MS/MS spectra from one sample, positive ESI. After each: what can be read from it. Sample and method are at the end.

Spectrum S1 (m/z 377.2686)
peak 161.1323 100 [C12H17+]
peak 357.2793 94
peak 135.1161 68 [C10H15+]
peak 147.1158 60 [C11H15+]
peak 133.1004 57 [C10H13+]
peak 275.1996 36 [C18H27O2+]
peak 119.0849 35 [C9H11+]
peak 107.0852 34 [C8H11+]
peak 175.1474 34 [C13H19+]
peak 215.1794 34 [C16H23+]
Call: Tentative composition C23H37O4+. Confidence 0.79. It comes off at 5.4 min.

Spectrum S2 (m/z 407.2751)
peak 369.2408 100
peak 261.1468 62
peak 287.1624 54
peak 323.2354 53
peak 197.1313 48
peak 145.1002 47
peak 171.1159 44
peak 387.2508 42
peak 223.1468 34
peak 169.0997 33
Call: Small ions: 171.1159 C13H15+. It comes off at 4.2 min.

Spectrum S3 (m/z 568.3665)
peak 165.0907 100 [C10H13O2+]
peak 339.2204 35 [C16H35O5S+]
peak 357.2318 34
peak 375.2404 16 [C22H33NO4+•]
peak 358.2383 9 [C22H32NO3+]
peak 166.0936 9
peak 340.2253 8
peak 126.0228 8
peak 376.2449 4
peak 321.2095 3
Call: Likely formula C31H53NO6S ([M+H]+, ion C31H54NO6S+). Confidence 0.80. It comes off at 7.2 min.
Possible structures for C31H53NO6S [M+H]+ (probability): 11% Cc1c(C)c2c(c(C)c1O)CCC(C)(CCCC(C)CCCC(C)CCCC(C)C(=O)NCCS(=O)(=O)O)O2 (in silico); 89% none of these

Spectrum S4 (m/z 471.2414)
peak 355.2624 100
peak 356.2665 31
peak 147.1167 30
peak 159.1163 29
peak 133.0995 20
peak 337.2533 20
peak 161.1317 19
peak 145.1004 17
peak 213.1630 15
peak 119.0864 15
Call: Small ions: 161.1317 C12H17+, 159.1163 C12H15+, 147.1167 C11H15+, 145.1004 C11H13+. It comes off at 4.4 min.

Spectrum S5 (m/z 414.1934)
peak 151.0748 100 [C9H11O2+]
peak 191.1036 18
peak 152.0774 16
peak 288.1237 15
peak 126.0188 10 [C5H4NO3+]
peak 120.0793 7
peak 215.1033 6
peak 123.0790 6
peak 253.1948 6 [C19H25+]
peak 177.0922 6
Call: Tentative composition C20H32NO6S+. A better scan would help confirm this. Confidence 0.85. It comes off at 4.3 min.

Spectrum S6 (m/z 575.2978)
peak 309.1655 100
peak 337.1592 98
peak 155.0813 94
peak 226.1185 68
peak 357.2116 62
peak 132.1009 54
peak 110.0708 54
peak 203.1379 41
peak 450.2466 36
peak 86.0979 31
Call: Small ions: 155.0813 C7H11N2O2+, 110.0708 C5H8N3+. It comes off at 3.5 min.

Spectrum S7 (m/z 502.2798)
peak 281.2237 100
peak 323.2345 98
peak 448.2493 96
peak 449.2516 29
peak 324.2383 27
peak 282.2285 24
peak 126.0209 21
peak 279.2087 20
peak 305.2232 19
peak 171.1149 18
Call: Unknown. It comes off at 4.0 min.

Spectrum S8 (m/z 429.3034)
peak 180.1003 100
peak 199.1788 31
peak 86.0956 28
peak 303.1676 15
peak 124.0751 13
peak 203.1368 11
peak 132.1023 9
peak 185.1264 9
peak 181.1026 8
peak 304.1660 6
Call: Small ions: 132.1023 C6H14NO2+, 86.0956 C5H12N+. It comes off at 3.6 min.

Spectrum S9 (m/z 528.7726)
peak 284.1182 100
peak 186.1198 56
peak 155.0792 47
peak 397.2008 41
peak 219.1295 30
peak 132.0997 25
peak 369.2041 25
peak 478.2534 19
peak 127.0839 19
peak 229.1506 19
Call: No annotation. It comes off at 3.7 min.

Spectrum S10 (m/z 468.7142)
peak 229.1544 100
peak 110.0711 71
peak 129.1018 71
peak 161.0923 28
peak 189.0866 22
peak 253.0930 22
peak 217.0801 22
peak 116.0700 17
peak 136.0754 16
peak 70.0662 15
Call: Small ions: 161.0923 C6H13N2O3+, 136.0754 C8H10NO+, 116.0700 C5H10NO2+, 110.0711 C5H8N3+. It comes off at 2.8 min.

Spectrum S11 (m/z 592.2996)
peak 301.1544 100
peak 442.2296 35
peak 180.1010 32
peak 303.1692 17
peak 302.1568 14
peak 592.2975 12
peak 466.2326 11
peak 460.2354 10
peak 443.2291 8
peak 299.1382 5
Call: Tentative formulas, best first: C31H43N3NaO7+ 0.22. It comes off at 6.9 min.

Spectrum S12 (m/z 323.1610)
peak 164.0704 100 [C9H10NO2+]
peak 136.0751 44 [C8H10NO+]
peak 124.0754 20 [C7H10NO+]
peak 182.0819 11 [C9H12NO3+]
peak 165.0727 8
peak 137.0794 5
peak 120.0802 4
Call: Tentative composition C16H23N2O5+. Confidence 0.51. It comes off at 3.2 min.

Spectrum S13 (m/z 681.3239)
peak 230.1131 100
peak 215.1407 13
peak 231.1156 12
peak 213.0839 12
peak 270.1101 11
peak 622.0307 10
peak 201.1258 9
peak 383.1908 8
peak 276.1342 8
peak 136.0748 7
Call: No annotation. It comes off at 3.1 min.

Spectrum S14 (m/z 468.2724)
peak 344.1710 100
peak 450.2612 58 [C26H37NNaO4+]
peak 325.2499 39 [C21H34NaO+]
peak 283.2389 35
peak 126.0198 23
peak 345.1743 18
peak 307.2371 17
peak 189.1599 16
peak 175.1446 15
peak 285.1537 15
Call: Tentative composition C26H39NNaO5+. Confidence 0.56. It comes off at 3.9 min.

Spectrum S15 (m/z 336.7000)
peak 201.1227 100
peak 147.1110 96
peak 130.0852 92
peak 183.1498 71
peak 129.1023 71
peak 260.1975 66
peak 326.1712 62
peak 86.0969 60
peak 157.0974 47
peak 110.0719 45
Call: Small ions: 129.1023 C6H13N2O+, 86.0969 C5H12N+. It comes off at 2.7 min.

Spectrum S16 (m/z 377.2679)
peak 341.2464 100 [C23H33O2+]
peak 342.2523 25
peak 159.1148 23
peak 171.1161 20 [C13H15+]
peak 199.1471 20 [C15H19+]
peak 323.2321 19
peak 161.1303 18
peak 213.1630 18 [C16H21+]
peak 147.1177 17
peak 145.0997 17
Call: Tentative composition C23H37O4+. Another ion of the same compound would help confirm this. Confidence 0.85. It comes off at 4.3 min.

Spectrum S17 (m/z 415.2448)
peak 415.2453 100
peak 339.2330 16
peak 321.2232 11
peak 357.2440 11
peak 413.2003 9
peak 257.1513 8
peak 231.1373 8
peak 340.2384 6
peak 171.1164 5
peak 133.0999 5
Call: Likely formula C23H36O5 ([M+Na]+, ion C23H36NaO5+). It comes off at 4.5 min.

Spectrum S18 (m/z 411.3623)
peak 149.0956 100 [C10H13O+]
peak 301.1673 11
peak 151.0765 11
peak 150.1008 9
peak 137.1317 8 [C10H17+]
peak 121.1027 8
peak 337.2050 7
peak 109.1020 7 [C8H13+]
peak 191.1033 7
peak 163.1154 6
Call: Tentative composition C29H47O+. Another ion of the same compound would help confirm this. Confidence 0.60. It comes off at 7.0 min.

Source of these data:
Species: Mus musculus
Instrument: impact
Preparation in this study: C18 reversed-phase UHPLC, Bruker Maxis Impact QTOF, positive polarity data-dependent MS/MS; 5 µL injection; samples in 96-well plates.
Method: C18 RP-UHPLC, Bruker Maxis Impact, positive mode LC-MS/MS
Tags: GNPS, Metabolomics, mus musculus
